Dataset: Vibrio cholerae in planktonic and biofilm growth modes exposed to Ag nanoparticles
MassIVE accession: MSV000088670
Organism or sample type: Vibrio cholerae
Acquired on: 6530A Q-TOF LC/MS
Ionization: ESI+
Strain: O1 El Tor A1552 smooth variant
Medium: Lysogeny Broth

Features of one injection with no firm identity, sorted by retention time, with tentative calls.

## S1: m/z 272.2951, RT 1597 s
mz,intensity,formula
272.295,999,precursor
191.190,27,
191.091,58,
136.126,50,
99.079,44,
88.080,59,
85.102,231,
71.087,328,
62.060,679,C2H8NO+
57.072,116,
55.053,60,
Call: Ion C17H38NO+, likely [M+H]+ of C17H37NO; structure open. A better scan would help confirm this. (p = 0.77)

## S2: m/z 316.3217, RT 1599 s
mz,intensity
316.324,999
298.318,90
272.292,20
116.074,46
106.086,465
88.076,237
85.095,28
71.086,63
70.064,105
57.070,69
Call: Tentative formulas, best first: C19H42NO2+, score 0.85. If C19H42NO2+: main product ions: 106.086 C4H12NO2+, 88.076 C4H10NO+, 71.086 C5H11+, 70.064 C4H8N+, 57.070 C4H9+. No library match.

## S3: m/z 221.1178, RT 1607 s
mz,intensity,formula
203.164,42,
203.104,108,
193.131,35,
175.107,152,
161.096,999,C11H13O+
137.057,99,
133.095,231,
131.076,35,
129.036,127,
123.037,64,
111.037,239,
Call: Ion C13H17O3+, likely [M+H]+ of C13H16O3; structure open. A better scan would help confirm this. (p = 0.73)

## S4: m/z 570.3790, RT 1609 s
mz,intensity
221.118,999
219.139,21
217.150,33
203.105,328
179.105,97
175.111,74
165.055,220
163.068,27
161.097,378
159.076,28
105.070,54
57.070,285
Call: By mass alone: 105.070 C8H9+, 57.070 C4H9+. Formula: undetermined. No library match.

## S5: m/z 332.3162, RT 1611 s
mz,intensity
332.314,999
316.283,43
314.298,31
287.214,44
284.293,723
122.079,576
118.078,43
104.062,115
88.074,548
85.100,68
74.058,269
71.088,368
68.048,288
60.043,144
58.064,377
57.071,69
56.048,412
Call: Ion formula probably C19H42NO3+. A better scan would help confirm this.

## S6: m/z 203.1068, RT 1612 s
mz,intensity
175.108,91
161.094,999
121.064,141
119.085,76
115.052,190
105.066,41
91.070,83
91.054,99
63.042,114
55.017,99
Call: Composition C13H15O2+; not identified further. A better scan would help confirm this. Much of the strong signal is not assigned to this ion.

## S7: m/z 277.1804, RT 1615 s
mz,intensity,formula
277.181,129,precursor
235.169,999,C15H23O2+
221.114,166,
219.137,34,
203.106,52,C13H15O2+
193.131,45,
179.107,239,C11H15O2+
177.089,90,
175.108,78,
165.054,73,C9H9O3+
162.098,62,
161.094,619,
137.058,61,
121.059,46,
105.067,77,
71.087,28,
57.070,446,C4H9+
55.018,62,C3H3O+
Call: Ion C17H25O3+, likely [M+H]+ of C17H24O3; structure open. (p = 0.85).
Candidates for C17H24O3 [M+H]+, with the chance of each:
- (2,6-ditert-butyl-4-formylphenyl) acetate, CC(=O)Oc1c(C(C)(C)C)cc(C=O)cc1C(C)(C)C 6%
- (2,4-ditert-butyl-6-formylphenyl) acetate, CC(=O)Oc1c(C=O)cc(C(C)(C)C)cc1C(C)(C)C 4%
- (3,6-ditert-butyl-2-formylphenyl) acetate, CC(=O)Oc1c(C(C)(C)C)ccc(C(C)(C)C)c1C=O 4%
- something else 86%

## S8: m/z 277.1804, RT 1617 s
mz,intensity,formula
277.179,242,precursor
235.169,999,C15H23O2+
219.132,42,
191.104,36,
179.106,139,C11H15O2+
177.128,27,
175.106,60,
165.053,49,
161.096,417,C11H13O+
159.110,44,
131.080,23,
121.100,54,C9H13+
117.064,27,
105.067,71,
59.050,25,
57.071,323,C4H9+
Call: Ion C17H25O3+, likely [M+H]+ of C17H24O3; structure open. (p = 0.78).
Candidates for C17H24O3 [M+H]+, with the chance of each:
- (2,6-ditert-butyl-4-formylphenyl) acetate, CC(=O)Oc1c(C(C)(C)C)cc(C=O)cc1C(C)(C)C 38%
- (2,4-ditert-butyl-6-formylphenyl) acetate, CC(=O)Oc1c(C=O)cc(C(C)(C)C)cc1C(C)(C)C 5%
- (3,6-ditert-butyl-2-formylphenyl) acetate, CC(=O)Oc1c(C(C)(C)C)ccc(C(C)(C)C)c1C=O 3%
- CC(=O)OC=C1C=C(C(C)(C)C)C(=O)C(C(C)(C)C)=C1 3%
- something else 51%

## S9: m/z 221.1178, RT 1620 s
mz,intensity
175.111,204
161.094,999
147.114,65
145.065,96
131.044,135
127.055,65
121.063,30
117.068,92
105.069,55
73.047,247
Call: Composition C13H17O3+; not identified further. A better scan would help confirm this. Much of the strong signal is not assigned to this ion.

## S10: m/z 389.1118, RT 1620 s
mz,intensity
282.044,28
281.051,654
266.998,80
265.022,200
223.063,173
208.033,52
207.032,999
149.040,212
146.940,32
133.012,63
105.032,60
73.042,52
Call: Reads as siloxane background ion. (p = 0.95)

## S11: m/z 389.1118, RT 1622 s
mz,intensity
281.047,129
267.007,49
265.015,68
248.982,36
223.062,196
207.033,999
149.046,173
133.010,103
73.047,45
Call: Reads as siloxane background ion. (p = 0.95)

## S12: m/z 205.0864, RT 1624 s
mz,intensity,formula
163.148,59,
151.049,27,
149.128,52,
149.024,999,C8H5O3+
121.096,48,
121.024,27,
93.029,80,
91.053,49,
81.072,45,
65.038,204,C5H5+
57.067,212,
Call: Composition C12H13O3+; not identified further. Class: Benzene and substituted derivatives. A better scan would help confirm this. (p = 0.97).
Candidates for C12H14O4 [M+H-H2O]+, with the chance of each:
- Monobutyl phthalate, CCCCOC(=O)c1ccccc1C(=O)O 30%
- something else 70%

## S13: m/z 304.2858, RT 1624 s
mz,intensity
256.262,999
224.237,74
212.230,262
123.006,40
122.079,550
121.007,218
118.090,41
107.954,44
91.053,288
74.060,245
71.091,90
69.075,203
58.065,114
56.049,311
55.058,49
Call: By mass alone: 91.053 C7H7+, 74.060 C3H8NO+, 58.065 C3H8N+, 56.049 C3H6N+. Often a marker: 91.053 (benzyl or tropylium); isomers are possible. Formula: undetermined. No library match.

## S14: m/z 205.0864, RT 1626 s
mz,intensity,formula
149.130,40,
149.022,999,C8H5O3+
123.111,58,
121.022,214,
109.102,165,
95.084,124,
79.051,85,
57.072,268,
Call: Ion formula probably C12H13O3+. (p = 0.66)

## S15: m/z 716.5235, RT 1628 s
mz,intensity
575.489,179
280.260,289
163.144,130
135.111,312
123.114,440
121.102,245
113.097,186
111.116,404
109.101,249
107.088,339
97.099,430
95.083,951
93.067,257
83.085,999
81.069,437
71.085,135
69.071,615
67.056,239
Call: Probably PA 36:3, C39H71O8P, as [M+NH4]+.

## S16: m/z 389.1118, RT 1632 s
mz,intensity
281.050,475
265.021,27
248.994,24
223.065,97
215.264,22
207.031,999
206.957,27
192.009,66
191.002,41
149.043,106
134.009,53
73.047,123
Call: Reads as siloxane background ion. (p = 0.95)

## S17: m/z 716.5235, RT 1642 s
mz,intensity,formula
575.489,150,
265.247,290,
177.165,144,
155.135,133,
155.009,146,
135.115,356,
121.102,280,
111.078,126,
109.101,658,C8H13+
97.096,407,
95.083,743,
83.085,360,C6H11+
81.070,400,C6H9+
71.084,541,
69.070,999,C5H9+
67.055,376,C5H7+
57.066,142,
55.054,833,C4H7+
Call: Ion formula probably C39H75NO8P+. Class: Glycerophospholipids. A better scan would help confirm this. (p = 0.87)

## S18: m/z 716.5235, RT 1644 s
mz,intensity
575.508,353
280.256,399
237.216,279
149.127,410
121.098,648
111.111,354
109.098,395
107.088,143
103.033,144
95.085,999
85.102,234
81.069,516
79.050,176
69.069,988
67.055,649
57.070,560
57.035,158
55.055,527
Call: Composition C39H75NO8P+; not identified further. A better scan would help confirm this.

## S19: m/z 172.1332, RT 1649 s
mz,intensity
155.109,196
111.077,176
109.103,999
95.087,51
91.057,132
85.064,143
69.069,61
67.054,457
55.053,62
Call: Ion formula probably C9H18NO2+. Another ion of the same compound would help confirm this.

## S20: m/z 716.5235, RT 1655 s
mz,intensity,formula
575.502,96,C37H67O4+
137.127,140,
135.117,412,C10H15+
121.099,311,
111.085,119,
109.096,176,
97.101,638,C7H13+
95.082,571,
93.066,293,
91.047,117,
85.100,130,C6H13+
83.085,739,C6H11+
81.070,999,C6H9+
71.085,119,C5H11+
69.068,389,
62.058,296,
57.068,238,
55.052,361,
Call: Composition C39H75NO8P+; not identified further. Class: Glycerophospholipids. A better scan would help confirm this. (p = 0.98)

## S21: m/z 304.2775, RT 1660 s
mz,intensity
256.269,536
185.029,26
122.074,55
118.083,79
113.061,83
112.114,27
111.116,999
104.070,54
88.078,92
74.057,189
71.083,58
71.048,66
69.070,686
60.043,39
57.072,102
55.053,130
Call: By mass alone: 104.070 C4H10NO2+, 69.070 C5H9+. Formula: undetermined. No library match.

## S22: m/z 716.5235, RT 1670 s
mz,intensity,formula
575.491,218,
308.286,141,
237.226,154,
149.131,181,
147.071,175,
135.117,239,C10H15+
123.110,257,
121.101,457,C9H13+
113.096,203,C7H13O+
109.102,746,
95.088,588,
83.085,453,C6H11+
81.070,495,C6H9+
79.052,196,
69.070,999,C5H9+
57.068,225,
57.033,222,C3H5O+
55.055,638,C4H7+
Call: Ion formula probably C39H75NO8P+. Class: Glycerophospholipids. (p = 0.85)

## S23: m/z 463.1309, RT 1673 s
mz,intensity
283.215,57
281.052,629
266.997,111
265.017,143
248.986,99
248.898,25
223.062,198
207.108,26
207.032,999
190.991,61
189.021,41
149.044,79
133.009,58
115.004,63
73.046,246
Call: Reads as siloxane background ion. (p = 0.95)

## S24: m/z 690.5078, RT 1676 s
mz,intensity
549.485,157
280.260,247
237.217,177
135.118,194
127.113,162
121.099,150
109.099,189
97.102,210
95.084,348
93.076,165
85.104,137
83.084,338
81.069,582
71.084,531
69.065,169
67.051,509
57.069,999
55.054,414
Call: Composition C37H73NO8P+; not identified further. A better scan would help confirm this.

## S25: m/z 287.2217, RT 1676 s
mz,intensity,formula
268.994,95,
199.162,170,
111.116,999,C8H15+
93.072,102,
71.089,141,
71.050,216,
69.069,637,C5H9+
55.054,41,C4H7+
Call: Likely 2,2,4-Trimethyl-1,3-pentadienol diisobutyrate, CC(C)C(=O)OCC(C)(C)C(OC(=O)C(C)C)C(C)C (C16H30O4, [M+H]+). Class: Carboxylic acids and derivatives. (p = 0.90).
Candidates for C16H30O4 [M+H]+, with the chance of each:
- 2,2,4-Trimethyl-1,3-pentadienol diisobutyrate, CC(C)C(=O)OCC(C)(C)C(OC(=O)C(C)C)C(C)C 90%
- something else 10%
